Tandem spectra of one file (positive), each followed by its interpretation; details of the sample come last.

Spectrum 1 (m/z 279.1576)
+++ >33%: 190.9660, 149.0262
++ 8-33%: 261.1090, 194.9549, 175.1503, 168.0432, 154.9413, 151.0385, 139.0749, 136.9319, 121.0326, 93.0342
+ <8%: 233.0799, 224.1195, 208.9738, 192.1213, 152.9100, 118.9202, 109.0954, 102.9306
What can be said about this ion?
The ion is C16H23O4+. Some main peaks are unassigned, so the spectrum may be mixed. Retention 439 s.

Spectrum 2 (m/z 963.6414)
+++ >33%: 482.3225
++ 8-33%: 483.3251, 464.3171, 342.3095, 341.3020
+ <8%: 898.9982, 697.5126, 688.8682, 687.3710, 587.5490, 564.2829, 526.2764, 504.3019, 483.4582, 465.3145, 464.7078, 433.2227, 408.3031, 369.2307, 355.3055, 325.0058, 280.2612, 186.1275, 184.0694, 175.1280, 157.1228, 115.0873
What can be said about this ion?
Best ion formula, uncertain: C46H97N2O14P2+. Class: Glycerophospholipids. Retention 441 s.
Peak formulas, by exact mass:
  341.3020: C21H41O3+

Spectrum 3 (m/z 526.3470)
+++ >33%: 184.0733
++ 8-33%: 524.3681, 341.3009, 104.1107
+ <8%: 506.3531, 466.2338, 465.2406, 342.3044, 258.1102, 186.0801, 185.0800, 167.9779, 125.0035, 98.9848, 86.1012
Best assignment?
C25H53NO8P+; most likely C25H52NO8P as [M+H]+. No structure assigned. Class: Glycerophospholipids. Retention 441 s.
Peak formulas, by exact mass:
  185.0800: C9H13O4+
  341.3009: C21H41O3+ (C4H12NO5P lost)

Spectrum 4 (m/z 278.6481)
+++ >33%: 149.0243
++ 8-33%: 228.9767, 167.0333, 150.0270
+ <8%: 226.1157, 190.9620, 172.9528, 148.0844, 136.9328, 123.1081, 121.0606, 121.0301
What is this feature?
Reads as inorganic or metal-containing ion. A better scan would help confirm this. Retention 441 s.

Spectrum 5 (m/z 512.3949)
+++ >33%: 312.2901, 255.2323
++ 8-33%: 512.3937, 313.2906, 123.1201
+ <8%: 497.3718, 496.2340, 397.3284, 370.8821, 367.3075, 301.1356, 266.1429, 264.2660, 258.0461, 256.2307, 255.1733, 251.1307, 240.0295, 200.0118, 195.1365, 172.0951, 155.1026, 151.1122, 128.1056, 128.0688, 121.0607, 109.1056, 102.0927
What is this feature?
Best ion formula, uncertain: C29H54NO6+. A better scan would help confirm this. Retention 441 s.
Peak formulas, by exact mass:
  128.0688: C6H10NO2+
  128.1056: C7H14NO+
  151.1122: C10H15O+
  172.0951: C8H14NO3+
  195.1365: C12H19O2+
  255.1733: C18H23O+
  255.2323: C16H31O2+
  264.2660: C18H34N+
  312.2901: C19H38NO2+
  397.3284: C24H45O4+ (C5H9NO2 lost)
  512.3937: precursor

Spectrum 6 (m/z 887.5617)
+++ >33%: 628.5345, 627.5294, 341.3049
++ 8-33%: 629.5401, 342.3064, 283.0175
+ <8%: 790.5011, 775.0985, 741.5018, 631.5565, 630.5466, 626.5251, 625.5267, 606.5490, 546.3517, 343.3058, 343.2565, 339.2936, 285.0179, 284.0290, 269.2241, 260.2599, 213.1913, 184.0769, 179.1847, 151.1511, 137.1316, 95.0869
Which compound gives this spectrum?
A weak lead: PI 38:4, C47H83O13P, [M+H]+. Retention 442 s.
Peak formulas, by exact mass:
  269.2241: C20H29+
  341.3049: C21H41O3+
  625.5267: C38H74O4P+
  741.5018: C41H74O9P+ (C6H10O4 lost)

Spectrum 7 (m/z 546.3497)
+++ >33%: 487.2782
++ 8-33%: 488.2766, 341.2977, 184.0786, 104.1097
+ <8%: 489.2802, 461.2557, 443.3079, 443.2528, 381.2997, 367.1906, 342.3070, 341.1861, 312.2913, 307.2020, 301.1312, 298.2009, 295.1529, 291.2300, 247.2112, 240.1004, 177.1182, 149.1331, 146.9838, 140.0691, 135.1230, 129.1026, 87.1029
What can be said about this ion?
A weak lead: LPC 18:0, C26H54NO7P, [M+Na]+. Retention 442 s.
Peak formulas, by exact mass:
  146.9838: C4H4O4P+
  341.1861: C16H31NaO4P+
  443.2528: C21H41NaO6P+ (C5H13NO lost)
  487.2782: C23H45NaO7P+ (C3H9N lost)
  488.2766: C22H44NNaO7P+ (C4H10 lost)

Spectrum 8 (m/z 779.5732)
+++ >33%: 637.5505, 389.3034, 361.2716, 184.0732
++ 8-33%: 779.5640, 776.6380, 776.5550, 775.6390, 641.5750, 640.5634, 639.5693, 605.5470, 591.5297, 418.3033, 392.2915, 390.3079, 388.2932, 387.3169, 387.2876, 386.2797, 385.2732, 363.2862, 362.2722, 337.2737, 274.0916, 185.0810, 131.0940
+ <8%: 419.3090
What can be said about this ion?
Best ion formula, uncertain: C45H81NO7P+. Retention 444 s.

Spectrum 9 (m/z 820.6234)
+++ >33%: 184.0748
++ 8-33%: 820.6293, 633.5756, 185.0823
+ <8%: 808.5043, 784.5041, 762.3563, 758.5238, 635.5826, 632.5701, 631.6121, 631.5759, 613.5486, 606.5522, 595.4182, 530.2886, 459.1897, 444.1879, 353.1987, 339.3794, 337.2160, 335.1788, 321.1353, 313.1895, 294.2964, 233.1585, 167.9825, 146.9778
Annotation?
Probably PC O-40:6, C48H86NO7P, as [M+H]+. Retention 445 s.
Peak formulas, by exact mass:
  313.1895: C17H30O3P+

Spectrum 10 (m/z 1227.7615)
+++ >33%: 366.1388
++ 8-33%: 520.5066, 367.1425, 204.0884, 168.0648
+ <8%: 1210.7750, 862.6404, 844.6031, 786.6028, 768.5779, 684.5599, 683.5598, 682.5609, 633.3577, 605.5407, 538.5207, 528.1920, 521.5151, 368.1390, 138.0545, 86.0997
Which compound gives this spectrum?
Tentatively CCCCCCCCCCCCCC=CC(O)C(COC1OC(CO)C(OC2OC(CO)C(OC3OC(CO)C(O)C(O)C3NC(C)=O)C(OC3OC(CO)C(O)C(O)C3O)C2O)C(O)C1O)NC(=O)CCCCCCCCCCCCCCC or a related isomer (C60H110N2O23, [M+H]+). Retention 446 s.
Peak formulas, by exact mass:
  138.0545: C7H8NO2+
  168.0648: C8H10NO3+
  366.1388: C14H24NO10+

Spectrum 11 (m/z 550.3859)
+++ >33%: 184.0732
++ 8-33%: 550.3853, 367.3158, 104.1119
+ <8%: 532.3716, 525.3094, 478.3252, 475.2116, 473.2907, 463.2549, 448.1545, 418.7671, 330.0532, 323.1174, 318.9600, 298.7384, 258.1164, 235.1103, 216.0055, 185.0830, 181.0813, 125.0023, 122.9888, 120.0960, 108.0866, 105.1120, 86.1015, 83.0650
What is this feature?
A weak lead: LPC 20:1, C28H56NO7P, [M+H]+. Retention 450 s.
Peak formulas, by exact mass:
  532.3716: C28H55NO6P+ (H2O lost)
  550.3853: precursor

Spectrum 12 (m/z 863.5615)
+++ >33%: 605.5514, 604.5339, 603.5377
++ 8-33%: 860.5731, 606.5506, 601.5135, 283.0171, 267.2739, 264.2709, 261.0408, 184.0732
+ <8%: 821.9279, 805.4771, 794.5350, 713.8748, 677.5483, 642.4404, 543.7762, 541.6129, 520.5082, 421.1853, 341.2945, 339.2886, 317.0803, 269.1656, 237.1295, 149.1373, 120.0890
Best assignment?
C45H84O13P+; most likely C45H83O13P as [M+H]+. No structure assigned. Class: Glycerophospholipids. Retention 451 s.
Peak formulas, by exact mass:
  261.0408: C13H9O6+
  283.0171: C15H8O4P+
  339.2886: C21H39O3+
  603.5377: C39H71O4+
  605.5514: C39H73O4+
  805.4771: C41H74O13P+ (C4H10 lost)

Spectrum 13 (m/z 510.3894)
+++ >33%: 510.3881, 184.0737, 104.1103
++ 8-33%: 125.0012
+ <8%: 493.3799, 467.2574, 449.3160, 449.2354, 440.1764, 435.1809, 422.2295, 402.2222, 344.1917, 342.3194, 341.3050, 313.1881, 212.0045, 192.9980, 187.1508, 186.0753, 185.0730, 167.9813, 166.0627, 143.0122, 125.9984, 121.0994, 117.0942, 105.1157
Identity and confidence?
C26H57NO6P+; most likely C26H56NO6P as [M+H]+. No structure assigned. Class: Glycerophospholipids. A better scan would help confirm this. Retention 453 s.
Peak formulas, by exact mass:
  341.3050: C21H41O3+ (C5H16NO3P lost)
  510.3881: precursor

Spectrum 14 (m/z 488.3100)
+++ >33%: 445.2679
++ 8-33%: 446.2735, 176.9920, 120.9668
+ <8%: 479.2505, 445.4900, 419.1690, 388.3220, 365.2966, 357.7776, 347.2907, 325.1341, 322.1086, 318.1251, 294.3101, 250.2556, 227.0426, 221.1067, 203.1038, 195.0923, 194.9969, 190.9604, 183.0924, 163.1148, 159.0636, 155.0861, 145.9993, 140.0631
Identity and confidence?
A weak lead: LPE O-18:1, C23H48NO6P, [M+Na]+. Retention 453 s.
Peak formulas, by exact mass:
  120.9668: C2H2O4P+
  145.9993: C4H5NO3P+
  155.0861: C12H11+
  176.9920: C3H7NaO5P+
  347.2907: C21H40NaO2+ (C2H8NO4P lost)
  445.2679: C21H43NaO6P+ (C2H5N lost)

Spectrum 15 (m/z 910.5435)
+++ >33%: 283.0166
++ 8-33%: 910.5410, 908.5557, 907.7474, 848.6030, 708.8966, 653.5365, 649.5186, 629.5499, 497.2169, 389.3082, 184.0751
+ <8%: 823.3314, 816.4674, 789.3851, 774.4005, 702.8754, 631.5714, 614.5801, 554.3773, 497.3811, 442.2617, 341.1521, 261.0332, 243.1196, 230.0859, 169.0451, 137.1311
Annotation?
A weak lead: PI 38:4, C47H83O13P, [M+Na]+. The selected precursor is its M+1 isotope peak. Retention 457 s.

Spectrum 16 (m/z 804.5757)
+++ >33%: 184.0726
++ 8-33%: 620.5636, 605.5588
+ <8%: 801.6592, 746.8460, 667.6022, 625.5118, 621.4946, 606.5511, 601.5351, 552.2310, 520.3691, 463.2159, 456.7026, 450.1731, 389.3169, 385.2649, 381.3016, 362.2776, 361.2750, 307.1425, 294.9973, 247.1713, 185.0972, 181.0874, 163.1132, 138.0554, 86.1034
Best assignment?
A weak lead: PS 37:1, C43H82NO10P, [M+H]+. A better scan would help confirm this. Retention 460 s.
Peak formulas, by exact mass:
  138.0554: C7H8NO2+
  185.0972: C13H13O+
  307.1425: C17H24O3P+
  362.2776: C19H41NO3P+
  605.5588: C36H78O4P+ (C7H5NO6 lost)

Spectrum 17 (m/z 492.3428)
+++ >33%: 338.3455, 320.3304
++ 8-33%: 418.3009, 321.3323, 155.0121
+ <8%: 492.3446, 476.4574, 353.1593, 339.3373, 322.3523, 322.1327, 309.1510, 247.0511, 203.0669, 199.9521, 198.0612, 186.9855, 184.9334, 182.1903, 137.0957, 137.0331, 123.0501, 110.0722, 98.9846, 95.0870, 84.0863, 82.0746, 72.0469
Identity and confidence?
A weak lead: LPE O-20:2, C25H50NO6P, [M+H]+. A better scan would help confirm this. Retention 460 s.
Peak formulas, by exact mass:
  98.9846: H4O4P+
  182.1903: C12H24N+
  203.0669: C5H16O6P+
  320.3304: C22H42N+ (C3H9O6P lost)
  492.3446: precursor

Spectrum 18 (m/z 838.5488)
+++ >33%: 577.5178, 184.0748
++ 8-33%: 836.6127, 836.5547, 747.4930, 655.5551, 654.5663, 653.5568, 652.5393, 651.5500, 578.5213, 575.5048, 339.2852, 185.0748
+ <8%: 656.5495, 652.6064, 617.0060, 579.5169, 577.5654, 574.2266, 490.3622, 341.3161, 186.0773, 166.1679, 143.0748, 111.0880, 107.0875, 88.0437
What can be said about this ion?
Best ion formula, uncertain: C44H82NNaO10P+. This ion alone may not settle the call. Retention 464 s.
Peak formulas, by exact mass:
  339.2852: C19H40NaO3+

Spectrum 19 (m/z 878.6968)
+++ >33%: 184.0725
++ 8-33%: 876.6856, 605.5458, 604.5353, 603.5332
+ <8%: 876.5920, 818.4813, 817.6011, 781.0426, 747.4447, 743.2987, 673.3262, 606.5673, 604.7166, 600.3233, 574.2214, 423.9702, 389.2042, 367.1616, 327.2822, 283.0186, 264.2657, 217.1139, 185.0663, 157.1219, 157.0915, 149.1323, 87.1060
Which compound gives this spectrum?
Probably PC O-44:5, C52H96NO7P, as [M+H]+. Retention 468 s.
Peak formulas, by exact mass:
  149.1323: C11H17+
  157.1219: C9H17O2+
  264.2657: C18H34N+
  603.5332: C39H71O4+

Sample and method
Sample origin: Homo sapiens
Instrument: maXis
Sample metadata: extract: ethyl acetate and methanol; material: sputum; method: Bruker maXis Impact II, C18 reversed-phase LC-MS/MS; clinical group: cystic fibrosis
Study: Longitudinal CF Sputum Samples
